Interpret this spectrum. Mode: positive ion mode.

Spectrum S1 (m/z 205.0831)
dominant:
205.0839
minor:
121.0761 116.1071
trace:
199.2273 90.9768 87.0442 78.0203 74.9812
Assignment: Low-mass fragments fit 87.0442 C4H7O2+. No confident formula. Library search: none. It comes off at 1295 s.

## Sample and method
Instrument: Q Exactive HF
Setting: river, Luxembourg monitoring
Extract: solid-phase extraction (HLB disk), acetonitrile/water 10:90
Method: LC-HRMS Q Exactive HF, positive mode
Material: river surface water
Title: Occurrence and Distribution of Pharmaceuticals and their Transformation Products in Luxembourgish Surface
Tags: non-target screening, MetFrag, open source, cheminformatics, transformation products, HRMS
